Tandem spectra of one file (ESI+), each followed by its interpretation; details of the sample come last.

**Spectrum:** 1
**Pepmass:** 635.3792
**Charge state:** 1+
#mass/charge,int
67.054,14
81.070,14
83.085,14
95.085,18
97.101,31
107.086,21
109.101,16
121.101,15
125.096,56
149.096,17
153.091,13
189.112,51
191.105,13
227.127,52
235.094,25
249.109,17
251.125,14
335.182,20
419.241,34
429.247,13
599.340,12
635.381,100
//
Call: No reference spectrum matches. No confident formula. Low-mass fragments fit 153.091 C9H13O2+, 149.096 C10H13O+, 121.101 C9H13+, 109.101 C8H13+, 107.086 C8H11+, 97.101 C7H13+, 95.085 C7H11+, 83.085 C6H11+, 81.070 C6H9+, 67.054 C5H7+. Retention 5.8 min.

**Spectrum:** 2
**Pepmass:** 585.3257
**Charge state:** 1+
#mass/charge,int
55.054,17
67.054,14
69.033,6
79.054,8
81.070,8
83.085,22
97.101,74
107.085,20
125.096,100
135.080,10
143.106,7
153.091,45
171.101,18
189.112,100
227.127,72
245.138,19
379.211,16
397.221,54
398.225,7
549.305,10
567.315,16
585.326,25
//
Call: Tentative composition C30H49O11+. Retention 5.8 min.
Annotated peaks: 55.054 C4H7+; 67.054 C5H7+; 69.033 C4H5O+; 79.054 C6H7+; 81.070 C6H9+; 83.085 C6H11+; 97.101 C7H13+; 107.085 C8H11+; 135.080 C9H11O+; 143.106 C8H15O2+; 153.091 C9H13O2+; 171.101 C9H15O3+; 189.112 C9H17O4+; 227.127 C12H19O4+; 245.138 C12H21O5+; 379.211 C21H31O6+; 397.221 C21H33O7+; 549.305 C30H45O9+; 567.315 C30H47O10+; 585.326 precursor

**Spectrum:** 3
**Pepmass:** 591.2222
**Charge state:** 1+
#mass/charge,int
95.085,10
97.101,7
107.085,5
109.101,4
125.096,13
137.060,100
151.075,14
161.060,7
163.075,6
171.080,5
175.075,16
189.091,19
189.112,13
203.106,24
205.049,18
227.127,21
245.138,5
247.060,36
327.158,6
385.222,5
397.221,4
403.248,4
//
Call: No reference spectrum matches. Ranked ion formulas (unconfirmed): C33H35O10+, score 0.83. Top candidate: [M+H]+ of C33H34O10. Under C33H35O10+: main product ions: 327.158 C20H23O4+, 247.060 C13H11O5+, 245.138 C12H21O5+, 227.127 C12H19O4+, 205.049 C11H9O4+, 203.106 C13H15O2+, 189.112 C9H17O4+, 189.091 C12H13O2+, 175.075 C11H11O2+, 171.080 C12H11O+, 163.075 C10H11O2+, 161.060 C10H9O2+, 151.075 C9H11O2+, 137.060 C8H9O2+, 109.101 C8H13+, 107.085 C8H11+, 97.101 C7H13+, 95.085 C7H11+. Retention 5.8 min.

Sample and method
Source given for the study: built environment
Acquired on: Q Exactive
Study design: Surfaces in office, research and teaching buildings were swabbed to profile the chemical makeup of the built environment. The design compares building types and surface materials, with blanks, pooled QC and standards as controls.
Method: C18 positive ESI Q Exactive Plus
Extract: 50% ethanol
Data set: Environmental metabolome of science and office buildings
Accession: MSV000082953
